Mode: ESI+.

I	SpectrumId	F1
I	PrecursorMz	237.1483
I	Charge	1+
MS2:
#1 93.0704;86 C7H9+
#2 107.0859;238 C8H11+
#3 109.1015;117 C8H13+
#4 121.1014;136
#5 131.0856;136 C10H11+
#6 133.1012;76
#7 135.0805;334 C9H11O+
#8 135.1169;137 C10H15+
#9 137.0961;79 C9H13O+
#10 145.1012;114 C11H13+ (loss of C3H8O3)
#11 149.0962;137 C10H13O+ (loss of C4H8O2)
#12 149.1326;109 C11H17+ (loss of C3H4O3)
#13 159.1169;182 C12H15+ (loss of C2H6O3)
#14 163.1118;152 C11H15O+ (loss of C3H6O2)
#15 163.1481;124 C12H19+ (loss of C2H2O3)
#16 173.1325;250 C13H17+ (loss of CH2O2 + H2O)
#17 175.1117;89 C12H15O+ (loss of C2H6O2)
#18 177.1274;154 C12H17O+ (loss of C2H4O2)
#19 191.1431;603 C13H19O+ (loss of CH2O2)
#20 201.1273;127 C14H17O+ (loss of 2 H2O)
#21 219.1379;476 C14H19O2+ (loss of H2O)
#22 237.1484;999 C14H21O3+ (precursor)
Likely formula C14H20O3 ([M+H]+, ion C14H21O3+). It comes off at 7.5 min.

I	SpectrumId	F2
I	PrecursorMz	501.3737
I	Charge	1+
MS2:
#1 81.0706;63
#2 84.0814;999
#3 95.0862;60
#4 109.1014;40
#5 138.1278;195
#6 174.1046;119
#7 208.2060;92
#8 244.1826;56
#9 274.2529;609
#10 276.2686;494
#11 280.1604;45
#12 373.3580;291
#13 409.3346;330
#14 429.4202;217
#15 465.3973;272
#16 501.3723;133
Low-mass fragments fit 138.1278 C9H16N+, 95.0862 C7H11+, 84.0814 C5H10N+. It comes off at 8.3 min.

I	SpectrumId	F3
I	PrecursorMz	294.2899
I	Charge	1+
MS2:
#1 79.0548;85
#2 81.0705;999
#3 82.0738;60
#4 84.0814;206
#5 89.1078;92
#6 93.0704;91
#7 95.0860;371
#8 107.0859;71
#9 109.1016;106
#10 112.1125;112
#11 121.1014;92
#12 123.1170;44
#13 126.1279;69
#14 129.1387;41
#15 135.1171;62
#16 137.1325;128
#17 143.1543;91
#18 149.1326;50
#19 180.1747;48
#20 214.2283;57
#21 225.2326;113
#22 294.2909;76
Low-mass fragments fit 149.1326 C11H17+, 143.1543 C8H19N2+, 137.1325 C10H17+, 135.1171 C10H15+, 126.1279 C8H16N+, 112.1125 C7H14N+, 109.1016 C8H13+, 107.0859 C8H11+, 95.0860 C7H11+, 93.0704 C7H9+, 89.1078 C4H13N2+, 84.0814 C5H10N+, 81.0705 C6H9+, 79.0548 C6H7+. Formula candidates: C18H36N3+ (score 0.31, explains 96%). It comes off at 8.9 min.

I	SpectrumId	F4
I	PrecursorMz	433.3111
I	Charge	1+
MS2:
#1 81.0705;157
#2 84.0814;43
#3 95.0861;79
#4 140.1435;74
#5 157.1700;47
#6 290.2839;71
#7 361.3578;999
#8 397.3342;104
Low-mass fragments fit 140.1435 C9H18N+, 95.0861 C7H11+, 81.0705 C6H9+. It comes off at 8.2 min.

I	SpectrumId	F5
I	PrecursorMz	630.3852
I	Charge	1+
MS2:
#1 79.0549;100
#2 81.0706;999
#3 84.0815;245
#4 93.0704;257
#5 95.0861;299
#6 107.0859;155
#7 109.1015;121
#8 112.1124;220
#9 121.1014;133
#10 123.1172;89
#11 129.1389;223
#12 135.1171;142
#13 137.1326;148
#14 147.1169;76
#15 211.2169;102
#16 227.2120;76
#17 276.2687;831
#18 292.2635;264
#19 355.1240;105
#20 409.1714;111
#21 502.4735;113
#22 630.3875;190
Low-mass fragments fit 147.1169 C11H15+, 137.1326 C10H17+, 135.1171 C10H15+, 129.1389 C7H17N2+, 123.1172 C9H15+, 112.1124 C7H14N+, 109.1015 C8H13+, 107.0859 C8H11+, 95.0861 C7H11+, 93.0704 C7H9+, 84.0815 C5H10N+, 81.0706 C6H9+, 79.0549 C6H7+. It comes off at 7.5 min.

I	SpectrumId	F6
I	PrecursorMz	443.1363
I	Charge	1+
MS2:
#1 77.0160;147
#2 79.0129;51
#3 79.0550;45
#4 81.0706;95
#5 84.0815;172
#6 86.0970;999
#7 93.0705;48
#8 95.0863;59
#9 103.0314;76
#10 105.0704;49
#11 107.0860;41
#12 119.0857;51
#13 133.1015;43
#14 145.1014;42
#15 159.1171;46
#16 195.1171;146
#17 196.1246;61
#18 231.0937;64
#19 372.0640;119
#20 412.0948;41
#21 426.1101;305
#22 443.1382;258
Neutral losses: NH3 to 426.1101. Formula candidates: C22H24N2O6P+ (score 0.81, explains 86%). Top candidate: [M+H]+ of C22H23N2O6P. If C22H24N2O6P+: assigned ions: 426.1101 C22H21NO6P+, 412.0948 C21H19NO6P+, 372.0640 C18H15NO6P+, 195.1171 C15H15+, 159.1171 C12H15+, 145.1014 C11H13+, 119.0857 C9H11+, 107.0860 C8H11+, 105.0704 C8H9+, 95.0863 C7H11+, 93.0705 C7H9+, 86.0970 C5H12N+, 84.0815 C5H10N+, 81.0706 C6H9+, 79.0550 C6H7+. It comes off at 8.0 min.

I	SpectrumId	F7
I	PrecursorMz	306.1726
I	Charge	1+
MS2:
#1 79.0549;82 C6H7+
#2 81.0706;699 C6H9+
#3 84.0815;179 C5H10N+
#4 93.0704;171 C7H9+
#5 95.0861;291 C7H11+
#6 107.0860;149 C8H11+
#7 109.1014;130 C8H13+
#8 121.1014;130
#9 126.0222;999 C2H8NO3S+
#10 135.1172;115 C10H15+
#11 137.1325;82 C10H17+
#12 163.1484;103 C12H19+
#13 196.1202;256
#14 197.1287;144
#15 232.0971;181
#16 234.0940;108
#17 243.1383;94
#18 268.0729;102
#19 270.0703;153
#20 271.1335;112
#21 289.1443;290
#22 306.1749;310 C14H28NO4S+ (precursor)
Tentative composition C14H28NO4S+. It comes off at 8.1 min.

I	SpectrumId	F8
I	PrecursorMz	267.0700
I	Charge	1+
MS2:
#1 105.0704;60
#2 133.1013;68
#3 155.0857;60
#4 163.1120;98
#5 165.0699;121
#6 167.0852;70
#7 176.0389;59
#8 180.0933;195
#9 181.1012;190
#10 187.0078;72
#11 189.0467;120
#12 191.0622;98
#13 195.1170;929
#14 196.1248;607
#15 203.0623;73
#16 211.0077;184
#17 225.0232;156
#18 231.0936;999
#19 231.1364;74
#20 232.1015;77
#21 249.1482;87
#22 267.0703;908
Neutral losses: HCl to 231.0936, C3H6 to 225.0232, C4H8 to 211.0077. Low-mass fragments fit 163.1120 C11H15O+, 155.0857 C12H11+, 105.0704 C8H9+. It comes off at 8.1 min.

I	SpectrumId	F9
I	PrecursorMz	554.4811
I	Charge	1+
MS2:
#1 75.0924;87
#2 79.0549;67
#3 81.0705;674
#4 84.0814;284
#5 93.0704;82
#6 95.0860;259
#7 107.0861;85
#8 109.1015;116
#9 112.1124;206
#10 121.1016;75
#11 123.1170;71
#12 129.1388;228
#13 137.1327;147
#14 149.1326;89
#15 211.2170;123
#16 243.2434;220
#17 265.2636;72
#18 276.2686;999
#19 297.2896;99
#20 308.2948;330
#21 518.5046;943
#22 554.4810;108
Low-mass fragments fit 149.1326 C11H17+, 137.1327 C10H17+, 129.1388 C7H17N2+, 123.1170 C9H15+, 112.1124 C7H14N+, 109.1015 C8H13+, 107.0861 C8H11+, 95.0860 C7H11+, 93.0704 C7H9+, 84.0814 C5H10N+, 81.0705 C6H9+, 79.0549 C6H7+. It comes off at 7.6 min.

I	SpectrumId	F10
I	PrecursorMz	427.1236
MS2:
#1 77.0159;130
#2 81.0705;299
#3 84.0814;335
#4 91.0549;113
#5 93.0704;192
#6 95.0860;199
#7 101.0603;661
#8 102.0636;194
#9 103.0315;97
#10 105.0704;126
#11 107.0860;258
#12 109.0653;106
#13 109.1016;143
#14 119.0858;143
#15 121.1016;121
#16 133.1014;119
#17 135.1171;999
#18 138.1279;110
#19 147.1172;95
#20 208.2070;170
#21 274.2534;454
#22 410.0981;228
Neutral losses: NH3 to 410.0981. Low-mass fragments fit 147.1172 C11H15+, 138.1279 C9H16N+, 135.1171 C10H15+, 119.0858 C9H11+, 109.1016 C8H13+, 109.0653 C7H9O+, 107.0860 C8H11+, 105.0704 C8H9+, 101.0603 C5H9O2+, 95.0860 C7H11+, 93.0704 C7H9+, 91.0549 C7H7+, 84.0814 C5H10N+, 81.0705 C6H9+. It comes off at 8.0 min.

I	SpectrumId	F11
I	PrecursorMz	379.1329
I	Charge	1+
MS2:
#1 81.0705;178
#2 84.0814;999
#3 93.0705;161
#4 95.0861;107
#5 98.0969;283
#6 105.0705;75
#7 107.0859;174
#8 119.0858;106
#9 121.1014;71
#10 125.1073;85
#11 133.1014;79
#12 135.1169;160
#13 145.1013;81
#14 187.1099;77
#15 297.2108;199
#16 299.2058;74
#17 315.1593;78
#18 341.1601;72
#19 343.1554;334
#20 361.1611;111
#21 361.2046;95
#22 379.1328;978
Low-mass fragments fit 145.1013 C11H13+, 135.1169 C10H15+, 125.1073 C7H13N2+, 119.0858 C9H11+, 107.0859 C8H11+, 105.0705 C8H9+, 98.0969 C6H12N+, 95.0861 C7H11+, 93.0705 C7H9+, 84.0814 C5H10N+, 81.0705 C6H9+. It comes off at 7.5 min.

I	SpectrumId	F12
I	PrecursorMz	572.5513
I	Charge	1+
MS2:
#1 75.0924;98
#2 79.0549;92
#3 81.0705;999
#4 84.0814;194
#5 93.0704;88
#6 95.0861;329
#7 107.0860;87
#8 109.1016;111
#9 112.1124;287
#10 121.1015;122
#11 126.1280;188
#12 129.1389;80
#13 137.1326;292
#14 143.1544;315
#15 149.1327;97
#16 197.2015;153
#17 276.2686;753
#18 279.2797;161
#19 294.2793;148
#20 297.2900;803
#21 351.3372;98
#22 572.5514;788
Low-mass fragments fit 149.1327 C11H17+, 143.1544 C8H19N2+, 137.1326 C10H17+, 129.1389 C7H17N2+, 126.1280 C8H16N+, 112.1124 C7H14N+, 109.1016 C8H13+, 107.0860 C8H11+, 95.0861 C7H11+, 93.0704 C7H9+, 84.0814 C5H10N+, 81.0705 C6H9+, 79.0549 C6H7+. It comes off at 7.5 min.

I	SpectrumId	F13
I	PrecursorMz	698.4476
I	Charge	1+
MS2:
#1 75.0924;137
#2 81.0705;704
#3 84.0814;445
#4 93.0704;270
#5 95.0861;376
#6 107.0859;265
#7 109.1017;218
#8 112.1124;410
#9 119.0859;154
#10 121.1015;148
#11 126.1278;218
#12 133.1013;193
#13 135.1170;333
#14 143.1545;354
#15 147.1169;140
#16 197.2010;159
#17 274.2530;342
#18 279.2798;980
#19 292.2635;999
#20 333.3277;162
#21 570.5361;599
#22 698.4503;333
Low-mass fragments fit 147.1169 C11H15+, 143.1545 C8H19N2+, 135.1170 C10H15+, 126.1278 C8H16N+, 119.0859 C9H11+, 112.1124 C7H14N+, 109.1017 C8H13+, 107.0859 C8H11+, 95.0861 C7H11+, 93.0704 C7H9+, 84.0814 C5H10N+, 81.0705 C6H9+. It comes off at 7.9 min.

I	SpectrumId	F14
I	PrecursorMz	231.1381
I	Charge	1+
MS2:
#1 85.1018;252 C6H13+
#2 95.0861;115 C7H11+
#3 105.0703;87 C8H9+
#4 107.0860;100 C8H11+
#5 109.0287;127 C6H5O2+
#6 113.0965;168 C7H13O+
#7 133.1014;822
#8 137.0598;112 C8H9O2+ (loss of C7H10)
#9 143.0857;79 C11H11+ (loss of C4H8O2)
#10 145.1013;100 C11H13+ (loss of C4H6O2)
#11 157.1015;116 C12H13+ (loss of C3H6O2)
#12 161.0958;70 C11H13O+ (loss of C4H6O)
#13 169.1589;999
#14 171.1169;175 C13H15+ (loss of C2H4O2)
#15 173.0960;77 C12H13O+ (loss of C3H6O)
#16 175.0751;105 C11H11O2+ (loss of C4H8)
#17 185.1325;187 C14H17+ (loss of CH2O2)
#18 189.0909;107 C12H13O2+ (loss of C3H6)
#19 189.1276;128 C13H17O+ (loss of C2H2O)
#20 203.1427;71 C14H19O+ (loss of CO)
#21 213.1271;137 C15H17O+ (loss of H2O)
#22 231.1374;545 C15H19O2+ (precursor)
Ion formula C15H19O2+; adduct and structure open. It comes off at 8.7 min.

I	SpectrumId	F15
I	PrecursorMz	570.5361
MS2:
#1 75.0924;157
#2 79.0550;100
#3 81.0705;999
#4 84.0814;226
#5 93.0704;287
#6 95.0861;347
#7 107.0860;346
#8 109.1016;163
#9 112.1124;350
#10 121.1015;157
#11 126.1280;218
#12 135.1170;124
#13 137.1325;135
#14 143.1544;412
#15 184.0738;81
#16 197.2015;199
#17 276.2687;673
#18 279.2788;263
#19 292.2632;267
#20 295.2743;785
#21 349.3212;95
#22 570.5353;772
Low-mass fragments fit 143.1544 C8H19N2+, 137.1325 C10H17+, 135.1170 C10H15+, 126.1280 C8H16N+, 112.1124 C7H14N+, 109.1016 C8H13+, 107.0860 C8H11+, 95.0861 C7H11+, 93.0704 C7H9+, 84.0814 C5H10N+, 81.0705 C6H9+, 75.0924 C3H11N2+. It comes off at 7.7 min.

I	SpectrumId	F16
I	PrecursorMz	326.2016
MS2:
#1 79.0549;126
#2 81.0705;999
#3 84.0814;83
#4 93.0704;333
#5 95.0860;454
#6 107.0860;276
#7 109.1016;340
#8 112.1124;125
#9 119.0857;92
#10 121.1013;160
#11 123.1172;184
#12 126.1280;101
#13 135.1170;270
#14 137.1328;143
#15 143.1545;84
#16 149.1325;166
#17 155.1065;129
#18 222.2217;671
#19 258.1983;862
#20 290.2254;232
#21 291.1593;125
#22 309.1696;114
Neutral losses: HCl to 290.2254. Low-mass fragments fit 143.1545 C8H19N2+, 137.1328 C10H17+, 126.1280 C8H16N+, 123.1172 C9H15+, 119.0857 C9H11+, 112.1124 C7H14N+, 109.1016 C8H13+, 107.0860 C8H11+, 95.0860 C7H11+, 93.0704 C7H9+, 84.0814 C5H10N+, 81.0705 C6H9+, 79.0549 C6H7+. It comes off at 8.0 min.

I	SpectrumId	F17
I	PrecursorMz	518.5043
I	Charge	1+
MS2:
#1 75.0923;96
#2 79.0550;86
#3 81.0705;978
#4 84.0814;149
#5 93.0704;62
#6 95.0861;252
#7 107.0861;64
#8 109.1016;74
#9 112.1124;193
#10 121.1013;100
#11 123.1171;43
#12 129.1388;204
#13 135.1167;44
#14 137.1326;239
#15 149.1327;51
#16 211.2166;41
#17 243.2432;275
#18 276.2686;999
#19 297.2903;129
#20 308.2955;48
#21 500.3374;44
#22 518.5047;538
Low-mass fragments fit 149.1327 C11H17+, 137.1326 C10H17+, 129.1388 C7H17N2+, 112.1124 C7H14N+, 109.1016 C8H13+, 107.0861 C8H11+, 95.0861 C7H11+, 93.0704 C7H9+, 84.0814 C5H10N+, 81.0705 C6H9+, 75.0923 C3H11N2+. It comes off at 7.7 min.

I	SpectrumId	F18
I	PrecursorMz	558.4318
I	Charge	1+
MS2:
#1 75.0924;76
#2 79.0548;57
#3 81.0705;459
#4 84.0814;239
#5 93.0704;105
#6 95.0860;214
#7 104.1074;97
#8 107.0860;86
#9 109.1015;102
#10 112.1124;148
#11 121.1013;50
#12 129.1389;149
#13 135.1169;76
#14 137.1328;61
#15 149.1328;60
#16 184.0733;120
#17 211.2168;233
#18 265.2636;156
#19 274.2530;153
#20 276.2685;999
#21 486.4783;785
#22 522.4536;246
Low-mass fragments fit 149.1328 C11H17+, 137.1328 C10H17+, 135.1169 C10H15+, 129.1389 C7H17N2+, 112.1124 C7H14N+, 109.1015 C8H13+, 107.0860 C8H11+, 104.1074 C5H14NO+, 95.0860 C7H11+, 93.0704 C7H9+, 84.0814 C5H10N+, 81.0705 C6H9+, 79.0548 C6H7+, 75.0924 C3H11N2+. It comes off at 8.2 min.

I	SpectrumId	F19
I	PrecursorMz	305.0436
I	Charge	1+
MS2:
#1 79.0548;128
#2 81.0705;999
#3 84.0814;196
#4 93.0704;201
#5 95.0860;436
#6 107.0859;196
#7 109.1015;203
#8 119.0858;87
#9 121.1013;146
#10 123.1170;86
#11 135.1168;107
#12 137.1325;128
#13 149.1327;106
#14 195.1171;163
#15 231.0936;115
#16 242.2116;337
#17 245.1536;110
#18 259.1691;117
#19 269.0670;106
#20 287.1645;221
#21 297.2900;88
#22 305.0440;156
Neutral losses: HCl to 269.0670. Low-mass fragments fit 119.0858 C9H11+, 109.1015 C8H13+, 107.0859 C8H11+, 95.0860 C7H11+, 93.0704 C7H9+, 84.0814 C5H10N+, 81.0705 C6H9+, 79.0548 C6H7+. It comes off at 8.1 min.

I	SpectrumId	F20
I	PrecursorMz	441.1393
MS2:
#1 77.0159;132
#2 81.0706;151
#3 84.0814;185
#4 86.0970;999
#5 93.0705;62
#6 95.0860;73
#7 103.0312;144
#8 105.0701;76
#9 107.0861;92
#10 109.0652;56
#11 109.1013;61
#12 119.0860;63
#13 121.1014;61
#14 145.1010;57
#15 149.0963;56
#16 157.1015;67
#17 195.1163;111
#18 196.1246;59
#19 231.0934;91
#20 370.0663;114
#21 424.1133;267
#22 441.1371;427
Neutral losses: NH3 to 424.1133. Low-mass fragments fit 157.1015 C12H13+, 149.0963 C10H13O+, 119.0860 C9H11+, 109.1013 C8H13+, 109.0652 C7H9O+, 107.0861 C8H11+, 105.0701 C8H9+, 95.0860 C7H11+, 93.0705 C7H9+, 86.0970 C5H12N+, 84.0814 C5H10N+. It comes off at 8.0 min.

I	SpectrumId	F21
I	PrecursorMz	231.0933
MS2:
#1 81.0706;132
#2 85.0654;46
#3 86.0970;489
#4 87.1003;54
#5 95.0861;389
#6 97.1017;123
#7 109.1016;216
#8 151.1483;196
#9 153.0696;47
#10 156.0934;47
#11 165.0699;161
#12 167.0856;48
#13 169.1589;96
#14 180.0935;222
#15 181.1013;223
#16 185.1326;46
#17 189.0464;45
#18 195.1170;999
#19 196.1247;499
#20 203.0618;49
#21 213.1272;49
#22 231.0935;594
Neutral losses: HCl to 195.1170. Low-mass fragments fit 86.0970 C5H12N+. It comes off at 8.1 min.

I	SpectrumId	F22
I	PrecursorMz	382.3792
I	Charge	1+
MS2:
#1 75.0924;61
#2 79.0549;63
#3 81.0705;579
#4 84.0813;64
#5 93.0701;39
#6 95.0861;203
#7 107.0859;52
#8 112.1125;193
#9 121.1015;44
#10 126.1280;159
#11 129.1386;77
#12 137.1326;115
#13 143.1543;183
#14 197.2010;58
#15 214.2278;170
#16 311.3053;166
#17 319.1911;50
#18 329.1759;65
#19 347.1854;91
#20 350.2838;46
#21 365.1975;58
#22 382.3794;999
Formula candidates: C23H48N3O+ (score 0.57, explains 71%). Top candidate: [M+H]+ of C23H47N3O. If C23H48N3O+: fragment formulas: 214.2278 C12H28N3+, 197.2010 C12H25N2+, 143.1543 C8H19N2+, 137.1326 C10H17+, 129.1386 C7H17N2+, 126.1280 C8H16N+, 112.1125 C7H14N+, 107.0859 C8H11+, 95.0861 C7H11+, 93.0701 C7H9+, 84.0813 C5H10N+, 81.0705 C6H9+, 79.0549 C6H7+, 75.0924 C3H11N2+. It comes off at 8.9 min.

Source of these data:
Source given for the study: environmental samples
Acquired on: Q Exactive
Preparation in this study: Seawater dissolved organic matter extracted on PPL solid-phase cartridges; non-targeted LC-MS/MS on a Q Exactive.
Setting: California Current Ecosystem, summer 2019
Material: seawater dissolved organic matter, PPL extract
Extract: PPL solid-phase extraction
Project: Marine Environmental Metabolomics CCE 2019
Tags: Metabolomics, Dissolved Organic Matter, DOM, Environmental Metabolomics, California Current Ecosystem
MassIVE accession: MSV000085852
